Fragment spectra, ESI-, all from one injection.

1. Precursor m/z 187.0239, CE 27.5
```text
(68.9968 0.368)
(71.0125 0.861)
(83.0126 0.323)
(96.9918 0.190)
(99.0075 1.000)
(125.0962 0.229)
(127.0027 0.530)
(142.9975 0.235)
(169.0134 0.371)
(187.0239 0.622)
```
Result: Losses from the precursor: H2O to 169.0134, C2H4O2 to 127.0027. No formula scored well. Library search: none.

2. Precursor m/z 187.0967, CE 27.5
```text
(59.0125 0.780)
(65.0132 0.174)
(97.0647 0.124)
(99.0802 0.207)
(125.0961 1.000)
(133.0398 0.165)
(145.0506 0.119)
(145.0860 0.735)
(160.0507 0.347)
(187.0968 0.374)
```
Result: Losses from the precursor: C2H2O to 145.0860, C3H6 to 145.0506. Fragments with one fitting formula: 145.0506 C6H9O4-. No formula scored well. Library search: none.

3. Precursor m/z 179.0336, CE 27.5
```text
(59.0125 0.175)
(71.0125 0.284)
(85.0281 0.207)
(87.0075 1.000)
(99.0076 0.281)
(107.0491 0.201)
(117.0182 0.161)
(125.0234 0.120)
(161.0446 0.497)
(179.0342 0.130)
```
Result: No formula scored well. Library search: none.

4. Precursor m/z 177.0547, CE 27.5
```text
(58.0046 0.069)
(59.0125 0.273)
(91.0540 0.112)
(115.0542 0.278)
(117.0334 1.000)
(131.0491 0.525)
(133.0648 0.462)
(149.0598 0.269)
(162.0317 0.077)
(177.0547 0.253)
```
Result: Losses from the precursor: CO to 149.0598, CO2 to 133.0648, CH2O2 to 131.0491, C2H4O2 to 117.0334. No formula scored well. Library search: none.

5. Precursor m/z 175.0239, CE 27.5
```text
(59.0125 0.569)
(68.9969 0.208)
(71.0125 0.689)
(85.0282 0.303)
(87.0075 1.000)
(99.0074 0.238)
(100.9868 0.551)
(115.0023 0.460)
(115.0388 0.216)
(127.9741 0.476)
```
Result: The ion at 87.0075 would be the monomer if this is a proton-bound dimer. Losses from the precursor: C2H4O2 to 115.0023. No formula scored well. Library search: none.

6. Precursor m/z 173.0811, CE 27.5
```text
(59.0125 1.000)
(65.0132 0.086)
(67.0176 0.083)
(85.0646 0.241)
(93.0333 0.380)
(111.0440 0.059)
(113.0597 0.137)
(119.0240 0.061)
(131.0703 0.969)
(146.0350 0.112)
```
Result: Losses from the precursor: C2H2O to 131.0703, C2H4O2 to 113.0597. No formula scored well. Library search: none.

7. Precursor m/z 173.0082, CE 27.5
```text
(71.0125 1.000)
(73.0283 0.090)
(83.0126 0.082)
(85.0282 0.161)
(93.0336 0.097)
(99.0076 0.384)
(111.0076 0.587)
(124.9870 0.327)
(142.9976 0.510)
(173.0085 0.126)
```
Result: Losses from the precursor: CH2O to 142.9976, C2H2O3 to 99.0076. No formula scored well. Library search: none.

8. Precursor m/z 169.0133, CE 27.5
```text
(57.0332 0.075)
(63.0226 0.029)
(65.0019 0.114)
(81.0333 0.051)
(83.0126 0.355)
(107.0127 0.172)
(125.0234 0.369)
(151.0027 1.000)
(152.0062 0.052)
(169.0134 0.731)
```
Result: Losses from the precursor: H2O to 151.0027, CO2 to 125.0234, C3H2O3 to 83.0126. No formula scored well. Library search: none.

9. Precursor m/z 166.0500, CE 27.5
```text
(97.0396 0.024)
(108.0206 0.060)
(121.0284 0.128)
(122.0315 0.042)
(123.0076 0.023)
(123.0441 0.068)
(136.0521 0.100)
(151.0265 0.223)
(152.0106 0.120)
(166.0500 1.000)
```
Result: Losses from the precursor: HNCO to 123.0441, CH3NO to 121.0284. Fragments with one fitting formula: 108.0206 C4H2N3O-. No formula scored well. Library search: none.

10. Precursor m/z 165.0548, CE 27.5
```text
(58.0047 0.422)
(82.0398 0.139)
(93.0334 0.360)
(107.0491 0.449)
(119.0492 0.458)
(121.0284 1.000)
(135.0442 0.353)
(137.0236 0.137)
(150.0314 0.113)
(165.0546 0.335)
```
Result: Losses from the precursor: C2H4 to 137.0236, CH2O to 135.0442, CH2O2 to 119.0492. No formula scored well. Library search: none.

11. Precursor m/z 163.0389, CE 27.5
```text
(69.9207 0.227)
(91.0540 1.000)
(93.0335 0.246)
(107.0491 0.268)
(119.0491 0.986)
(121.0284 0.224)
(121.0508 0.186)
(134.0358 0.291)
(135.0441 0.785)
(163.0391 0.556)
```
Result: Losses from the precursor: CO to 135.0441, C2H2O to 121.0284, CO2 to 119.0491. No formula scored well. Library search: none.

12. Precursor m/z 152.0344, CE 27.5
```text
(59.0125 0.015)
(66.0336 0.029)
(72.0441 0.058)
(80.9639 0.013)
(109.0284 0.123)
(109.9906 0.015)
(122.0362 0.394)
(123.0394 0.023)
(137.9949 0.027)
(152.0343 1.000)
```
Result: Losses from the precursor: HNCO to 109.0284. Fragments with one fitting formula: 122.0362 C5H4N3O-. No formula scored well. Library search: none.

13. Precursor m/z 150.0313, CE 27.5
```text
(65.0131 0.034)
(67.0288 0.042)
(107.0492 0.073)
(121.0282 0.049) C5H3N3O-•
(122.0366 0.055) C5H4N3O- (loss of CO)
(123.0077 0.050) C4HN3O2-•
(123.0189 0.029)
(123.0440 0.136)
(136.0156 0.364)
(150.0312 1.000) precursor
```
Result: Likely formula C6H5N3O2 ([M-H]-, ion C6H4N3O2-).

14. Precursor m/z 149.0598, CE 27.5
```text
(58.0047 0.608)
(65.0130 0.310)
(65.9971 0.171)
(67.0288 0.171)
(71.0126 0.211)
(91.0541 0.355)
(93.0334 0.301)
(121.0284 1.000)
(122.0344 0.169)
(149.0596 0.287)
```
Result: Losses from the precursor: C2H4 to 121.0284, C6H6 to 71.0126. No formula scored well. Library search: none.

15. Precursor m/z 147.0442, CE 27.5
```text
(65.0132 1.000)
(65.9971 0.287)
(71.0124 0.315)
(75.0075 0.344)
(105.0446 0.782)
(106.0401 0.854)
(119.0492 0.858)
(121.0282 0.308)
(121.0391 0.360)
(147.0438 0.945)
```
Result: Losses from the precursor: CO to 119.0492. No formula scored well. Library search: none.

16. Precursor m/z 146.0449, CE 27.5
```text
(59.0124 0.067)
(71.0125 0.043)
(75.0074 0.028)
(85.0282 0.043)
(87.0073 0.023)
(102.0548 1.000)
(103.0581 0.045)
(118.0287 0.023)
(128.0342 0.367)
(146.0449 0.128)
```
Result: Losses from the precursor: H2O to 128.0342, CO2 to 102.0548. No formula scored well. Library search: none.

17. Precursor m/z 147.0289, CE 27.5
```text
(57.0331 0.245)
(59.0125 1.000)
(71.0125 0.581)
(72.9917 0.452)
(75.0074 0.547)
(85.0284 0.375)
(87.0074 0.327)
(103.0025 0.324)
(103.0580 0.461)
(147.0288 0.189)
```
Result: Losses from the precursor: C2H4O2 to 87.0074. No formula scored well. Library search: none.

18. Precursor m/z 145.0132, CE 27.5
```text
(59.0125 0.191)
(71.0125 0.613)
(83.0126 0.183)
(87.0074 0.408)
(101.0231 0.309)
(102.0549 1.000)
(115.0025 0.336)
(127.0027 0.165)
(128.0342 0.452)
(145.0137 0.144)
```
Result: Losses from the precursor: CH2O to 115.0025, CO2 to 101.0231, C2H2O3 to 71.0125, C3H2O3 to 59.0125. No formula scored well. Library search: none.

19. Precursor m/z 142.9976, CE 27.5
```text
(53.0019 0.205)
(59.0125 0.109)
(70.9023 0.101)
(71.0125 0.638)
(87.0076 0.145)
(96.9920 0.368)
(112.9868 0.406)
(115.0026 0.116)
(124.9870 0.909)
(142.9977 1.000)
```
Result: Losses from the precursor: H2O to 124.9870, CO to 115.0026, CH2O to 112.9868, CH2O2 to 96.9920. No formula scored well. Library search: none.

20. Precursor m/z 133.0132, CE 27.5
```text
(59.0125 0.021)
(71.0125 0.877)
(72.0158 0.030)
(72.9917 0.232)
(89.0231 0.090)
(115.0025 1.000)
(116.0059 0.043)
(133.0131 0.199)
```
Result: Losses from the precursor: H2O to 115.0025, C2H4O2 to 72.9917. No formula scored well. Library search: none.

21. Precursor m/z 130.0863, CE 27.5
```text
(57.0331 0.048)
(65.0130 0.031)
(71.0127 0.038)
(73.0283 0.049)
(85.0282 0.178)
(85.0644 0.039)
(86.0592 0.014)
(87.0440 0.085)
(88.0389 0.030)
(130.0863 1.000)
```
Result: Losses from the precursor: C3H6 to 88.0389, CH3NO to 85.0644, C2H7N to 85.0282, C3H9N to 71.0127. No formula scored well. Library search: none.

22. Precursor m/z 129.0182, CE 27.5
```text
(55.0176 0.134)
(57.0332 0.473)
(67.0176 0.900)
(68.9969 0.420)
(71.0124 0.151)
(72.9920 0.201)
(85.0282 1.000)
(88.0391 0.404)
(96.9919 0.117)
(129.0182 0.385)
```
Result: Losses from the precursor: CH4O to 96.9919, CO2 to 85.0282, C2H4O2 to 68.9969, C2H2O3 to 55.0176. No formula scored well. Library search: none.

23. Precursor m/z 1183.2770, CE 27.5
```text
(151.0026 0.108)
(178.9977 0.056)
(243.0294 0.038)
(255.0296 0.127)
(271.0246 0.241)
(300.0272 0.583) C15H8O7-•
(301.0348 0.537) C15H9O7-
(447.0927 1.000) C21H19O11-
(448.0959 0.043)
(591.1354 0.091)
```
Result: Best ion formula, uncertain: C54H55O30-.
Ranked candidates for C54H58O31 [M-H-H2O]-: CC1OC(OCC2OC(Oc3c(-c4ccc(O)c(Oc5cc(-c6oc7cc(O)cc(O)c7c(=O)c6OC6OC(COC7OC(C)C(O)C(O)C7O)C(O)C(O)C6O)ccc5O)c4)oc4cc(O)cc(O)c4c3=O)C(O)C(O)C2O)C(O)C(O)C1O 13%; none of these 87%

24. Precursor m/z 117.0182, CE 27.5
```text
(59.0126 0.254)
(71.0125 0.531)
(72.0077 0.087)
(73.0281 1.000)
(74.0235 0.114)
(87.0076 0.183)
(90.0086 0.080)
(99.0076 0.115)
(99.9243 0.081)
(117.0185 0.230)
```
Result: Losses from the precursor: H2O to 99.0076, CH2O to 87.0076, CO2 to 73.0281, CH2O2 to 71.0125. No formula scored well. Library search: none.

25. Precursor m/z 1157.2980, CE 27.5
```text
(151.0027 0.097)
(255.0295 0.190)
(271.0245 0.265)
(283.0245 0.163)
(299.0196 0.104)
(300.0272 0.483) C15H8O7-•
(301.0348 0.460) C15H9O7-
(447.0927 1.000) C21H19O11-
(563.1404 0.114)
(593.1505 0.092)
```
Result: Best ion formula, uncertain: C53H57O29-.

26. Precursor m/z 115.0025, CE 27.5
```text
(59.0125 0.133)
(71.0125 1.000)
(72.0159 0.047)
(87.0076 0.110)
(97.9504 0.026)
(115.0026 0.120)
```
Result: Losses from the precursor: CO to 87.0076, CO2 to 71.0125. No formula scored well. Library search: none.

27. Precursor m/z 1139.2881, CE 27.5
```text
(255.0295 0.464)
(283.0245 1.000)
(284.0310 0.130)
(285.0399 0.062) C15H9O6-
(416.0743 0.088)
(428.0742 0.124) C21H16O10-•
(429.0809 0.038)
(563.1400 0.485)
(575.1400 0.683)
(576.1431 0.043)
```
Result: Best ion formula, uncertain: C53H55O28-.

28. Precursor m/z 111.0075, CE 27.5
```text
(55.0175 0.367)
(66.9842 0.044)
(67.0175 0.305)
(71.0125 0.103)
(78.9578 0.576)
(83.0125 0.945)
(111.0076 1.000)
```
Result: Losses from the precursor: CO to 83.0125, CO2 to 67.0175. No formula scored well. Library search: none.

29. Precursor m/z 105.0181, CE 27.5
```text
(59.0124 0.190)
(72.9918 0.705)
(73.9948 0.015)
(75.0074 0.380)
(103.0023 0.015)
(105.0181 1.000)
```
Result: Losses from the precursor: CH2O to 75.0074, CH4O to 72.9918, CH2O2 to 59.0124. No formula scored well. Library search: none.

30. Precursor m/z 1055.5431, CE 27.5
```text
(89.0231 0.125)
(101.0232 0.127)
(185.1173 0.105) C10H17O3-
(191.1432 0.122) C13H19O-
(209.1176 0.262) C12H17O3-
(245.1909 0.222) C17H25O-
(289.1809 0.941) C18H25O3-
(307.1913 1.000) C18H27O4-
(397.1346 0.337) C15H25O12-
(415.1458 0.160) C15H27O13-
```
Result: Best ion formula, uncertain: C53H83O21-.

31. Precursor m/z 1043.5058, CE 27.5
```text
(87.0074 0.181)
(89.0232 0.193)
(115.0027 0.219) C4H3O4-
(142.9975 0.386)
(174.0159 0.226)
(175.0240 0.393) C6H7O6-
(211.1333 1.000) C12H19O3-
(277.2171 0.594) C18H29O2-
(379.1235 0.178) C15H23O11-
(397.1346 0.547) C15H25O12-
```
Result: Best ion formula, uncertain: C51H79O22-.

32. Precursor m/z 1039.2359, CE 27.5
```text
(151.0026 0.107)
(178.9978 0.055)
(243.0294 0.053) C13H7O5-
(255.0295 0.164)
(271.0245 0.306)
(300.0272 0.603) C15H8O7-•
(301.0346 0.471) C15H9O7-
(447.0926 1.000) C21H19O11-
(448.0963 0.070)
(591.1353 0.029)
```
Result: Likely formula C48H48O26 ([M-H]-, ion C48H47O26-). Likely class: Flavonoids.

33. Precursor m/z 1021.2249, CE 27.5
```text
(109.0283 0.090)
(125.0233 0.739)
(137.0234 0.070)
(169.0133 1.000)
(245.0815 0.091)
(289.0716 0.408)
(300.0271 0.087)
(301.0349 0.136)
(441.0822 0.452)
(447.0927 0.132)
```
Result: Best ion formula, uncertain: C48H45O25-.

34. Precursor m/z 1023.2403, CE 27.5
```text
(151.0027 0.092)
(178.9979 0.047)
(243.0298 0.031)
(255.0296 0.119)
(271.0246 0.197)
(300.0273 0.472) C15H8O7-•
(301.0350 0.453) C15H9O7-
(447.0930 1.000) C21H19O11-
(448.0965 0.072)
(591.1353 0.096) C27H27O15-
```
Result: Best ion formula, uncertain: C48H47O25-. Likely class: Flavonoids.

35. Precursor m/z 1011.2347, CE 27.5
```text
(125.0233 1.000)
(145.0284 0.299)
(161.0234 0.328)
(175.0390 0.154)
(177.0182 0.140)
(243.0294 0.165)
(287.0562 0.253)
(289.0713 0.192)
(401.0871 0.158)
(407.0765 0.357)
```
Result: Likely formula C54H44O20 ([M-H]-, ion C54H43O20-).

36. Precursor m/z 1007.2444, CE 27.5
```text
(227.0344 0.260) C13H7O4-
(255.0295 0.806)
(256.0353 0.060)
(283.0246 0.835)
(284.0322 0.558) C15H8O6-•
(285.0401 0.513) C15H9O6-
(428.0747 0.139) C21H16O10-•
(431.0981 0.732) C21H19O10-
(575.1403 1.000) C27H27O14-
(576.1428 0.080)
```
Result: Best ion formula, uncertain: C48H47O24-.

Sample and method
Source given for the study: Cheniella glauca
MS platform: Q Exactive
Dataset: Reference metabolome of Cheniella glauca, several tissues, redundant spectra removed
